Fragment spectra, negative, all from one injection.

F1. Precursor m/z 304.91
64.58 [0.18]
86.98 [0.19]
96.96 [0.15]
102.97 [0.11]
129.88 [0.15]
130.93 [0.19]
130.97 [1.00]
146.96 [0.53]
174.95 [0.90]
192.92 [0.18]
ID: Reads as inorganic or metal-containing ion. A better scan would help confirm this. Confidence 0.77. Retention 13.5 min. CE 15.

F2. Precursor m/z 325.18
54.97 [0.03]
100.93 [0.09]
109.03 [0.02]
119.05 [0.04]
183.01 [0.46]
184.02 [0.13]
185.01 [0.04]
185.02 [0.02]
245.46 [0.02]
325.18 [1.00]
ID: Ion C18H29O3S-, likely [M-H]- of C18H30O3S; structure open. A better scan would help confirm this. Confidence 0.90. Retention 11.9 min. CE 15.
Ranked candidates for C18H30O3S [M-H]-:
- 0.09 Dodecylbenzenesulfonic acid, CCCCCCCCCCCCc1ccc(S(=O)(=O)O)cc1
- 0.04 4-dodecan-3-ylbenzenesulfonic acid, CCCCCCCCCC(CC)c1ccc(S(=O)(=O)O)cc1
- 0.87 something else

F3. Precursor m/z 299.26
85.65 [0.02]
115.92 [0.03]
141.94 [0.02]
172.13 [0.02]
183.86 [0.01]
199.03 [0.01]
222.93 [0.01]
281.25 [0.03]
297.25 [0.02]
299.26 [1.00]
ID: Best ion formula, uncertain: C18H35O3-. This spectrum alone may not be enough to confirm it. The spectrum may be mixed. Retention 8.9 min. CE 15.

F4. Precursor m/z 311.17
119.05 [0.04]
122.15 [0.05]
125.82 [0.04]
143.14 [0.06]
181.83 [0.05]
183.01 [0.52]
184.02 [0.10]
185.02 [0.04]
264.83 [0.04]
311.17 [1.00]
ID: Ion C17H27O3S-, likely [M-H]- of C17H28O3S; structure open. Class: Benzene and substituted derivatives. A better scan would help confirm this. Confidence 0.92. Retention 9.0 min. CE 15.
Ranked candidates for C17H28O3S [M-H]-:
- 0.12 4-undecan-3-ylbenzenesulfonic acid, CCCCCCCCC(CC)c1ccc(S(=O)(=O)O)cc1
- 0.10 4-undecan-6-ylbenzenesulfonic acid, CCCCCC(CCCCC)c1ccc(S(=O)(=O)O)cc1
- 0.06 C11-LAS, CCCCCCC(CCCC)c1ccc(S(=O)(=O)O)cc1
- 0.06 4-undecan-2-ylbenzenesulfonic acid, CCCCCCCCCC(C)c1ccc(S(=O)(=O)O)cc1
- 0.66 something else

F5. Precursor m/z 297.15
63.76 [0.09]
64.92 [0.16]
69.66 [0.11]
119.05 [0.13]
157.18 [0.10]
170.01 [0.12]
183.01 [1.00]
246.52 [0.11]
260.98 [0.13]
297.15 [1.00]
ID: Ion C16H25O3S-, likely [M-H]- of C16H26O3S; structure open. Class: Benzene and substituted derivatives. A better scan would help confirm this. Confidence 0.93. Retention 7.7 min. CE 15.
Ranked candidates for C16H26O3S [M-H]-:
- 0.17 4-decan-3-ylbenzenesulfonic acid, CCCCCCCC(CC)c1ccc(S(=O)(=O)O)cc1
- 0.06 4-decan-2-ylbenzenesulfonic acid, CCCCCCCCC(C)c1ccc(S(=O)(=O)O)cc1
- 0.04 4-decylbenzenesulfonic acid, CCCCCCCCCCc1ccc(S(=O)(=O)O)cc1
- 0.04 4-decan-5-ylbenzenesulfonic acid, CCCCCC(CCCC)c1ccc(S(=O)(=O)O)cc1
- 0.03 C10-LAS, CCCCCCC(CCC)c1ccc(S(=O)(=O)O)cc1
- 0.66 something else

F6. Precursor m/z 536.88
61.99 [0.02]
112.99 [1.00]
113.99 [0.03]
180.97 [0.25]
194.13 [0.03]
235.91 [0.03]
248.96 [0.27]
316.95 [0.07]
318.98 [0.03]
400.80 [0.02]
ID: Reads as inorganic or metal-containing ion. A better scan would help confirm this. Confidence 0.75. Retention 13.4 min. CE 15.

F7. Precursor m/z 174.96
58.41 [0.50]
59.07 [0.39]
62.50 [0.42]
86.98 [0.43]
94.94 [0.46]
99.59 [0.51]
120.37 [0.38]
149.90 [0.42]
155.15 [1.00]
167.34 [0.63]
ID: Reads as inorganic or metal-containing ion. A better scan would help confirm this. Confidence 0.78. Retention 5.2 min. CE 15.

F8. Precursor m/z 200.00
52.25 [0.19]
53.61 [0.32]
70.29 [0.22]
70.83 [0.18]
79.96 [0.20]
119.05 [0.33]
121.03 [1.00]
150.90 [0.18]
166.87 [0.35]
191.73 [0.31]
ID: Reads as multiply charged ion. Another ion of the same compound would help confirm this. Confidence 0.90. Retention 13.8 min. CE 15.

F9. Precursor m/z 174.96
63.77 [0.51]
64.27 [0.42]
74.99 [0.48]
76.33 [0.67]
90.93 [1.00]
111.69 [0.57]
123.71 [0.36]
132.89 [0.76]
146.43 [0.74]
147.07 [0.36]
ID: Reads as inorganic or metal-containing ion. A better scan would help confirm this. Confidence 0.77. Retention 4.3 min. CE 15.

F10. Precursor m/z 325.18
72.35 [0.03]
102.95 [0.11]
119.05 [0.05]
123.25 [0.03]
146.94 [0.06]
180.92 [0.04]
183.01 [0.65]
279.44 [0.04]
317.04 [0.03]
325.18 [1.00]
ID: Best ion formula, uncertain: C18H29O3S-. This spectrum alone may not be enough to confirm it. Confidence 0.56. Retention 2.9 min. CE 15.
Ranked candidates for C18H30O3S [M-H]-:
- 0.09 4-dodecan-3-ylbenzenesulfonic acid, CCCCCCCCCC(CC)c1ccc(S(=O)(=O)O)cc1
- 0.07 4-dodecan-6-ylbenzenesulfonic acid, CCCCCCC(CCCCC)c1ccc(S(=O)(=O)O)cc1
- 0.03 4-dodecan-2-ylbenzenesulfonic acid, CCCCCCCCCCC(C)c1ccc(S(=O)(=O)O)cc1
- 0.03 Dodecylbenzenesulfonic acid, CCCCCCCCCCCCc1ccc(S(=O)(=O)O)cc1
- 0.78 something else

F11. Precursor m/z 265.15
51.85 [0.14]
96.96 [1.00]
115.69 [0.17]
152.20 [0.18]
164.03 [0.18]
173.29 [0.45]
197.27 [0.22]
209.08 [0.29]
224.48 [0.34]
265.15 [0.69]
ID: Composition C12H25O4S-; not identified further. A better scan would help confirm this. The spectrum may be mixed. Retention 8.9 min. CE 15.

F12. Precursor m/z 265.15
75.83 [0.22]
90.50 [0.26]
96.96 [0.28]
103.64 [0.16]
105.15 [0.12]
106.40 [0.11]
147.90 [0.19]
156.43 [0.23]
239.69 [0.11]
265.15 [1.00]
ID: Composition C12H25O4S-; not identified further. A better scan would help confirm this. Retention 8.1 min. CE 15.

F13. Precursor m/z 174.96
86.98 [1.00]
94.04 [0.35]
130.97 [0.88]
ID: Reads as inorganic or metal-containing ion. A better scan would help confirm this. Confidence 0.78. Retention 14.3 min. CE 15.

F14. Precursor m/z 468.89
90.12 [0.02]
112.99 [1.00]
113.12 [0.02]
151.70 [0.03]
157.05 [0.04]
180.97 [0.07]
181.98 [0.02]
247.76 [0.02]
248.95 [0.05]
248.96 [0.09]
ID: Reads as inorganic or metal-containing ion. A better scan would help confirm this. Confidence 0.72. Retention 13.3 min. CE 15.

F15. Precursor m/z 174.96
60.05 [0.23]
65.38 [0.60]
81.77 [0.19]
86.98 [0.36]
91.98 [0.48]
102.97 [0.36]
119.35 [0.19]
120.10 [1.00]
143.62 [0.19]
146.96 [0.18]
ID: Reads as inorganic or metal-containing ion. A better scan would help confirm this. Confidence 0.77. Retention 13.5 min. CE 15.

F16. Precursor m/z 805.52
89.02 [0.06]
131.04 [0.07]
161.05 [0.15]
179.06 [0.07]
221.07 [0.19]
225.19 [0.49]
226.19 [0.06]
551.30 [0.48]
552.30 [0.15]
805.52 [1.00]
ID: Best ion formula, uncertain: C45H75NO9P-. What was isolated is the M+1 isotope of that ion. Confidence 0.55. Retention 10.4 min. CE 15.

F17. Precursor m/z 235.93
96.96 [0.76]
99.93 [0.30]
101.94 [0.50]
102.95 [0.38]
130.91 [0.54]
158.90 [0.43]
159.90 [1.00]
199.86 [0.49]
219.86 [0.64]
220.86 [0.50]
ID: Reads as inorganic or metal-containing ion. A better scan would help confirm this. Confidence 0.78. Retention 14.5 min. CE 15.

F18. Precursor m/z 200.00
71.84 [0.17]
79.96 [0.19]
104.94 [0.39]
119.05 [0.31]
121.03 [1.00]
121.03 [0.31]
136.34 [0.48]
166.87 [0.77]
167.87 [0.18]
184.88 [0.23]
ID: Reads as multiply charged ion. Another ion of the same compound would help confirm this. Confidence 0.90. Retention 1.1 min. CE 15.

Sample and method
Acquired on: Waters SYNAPT G2-S
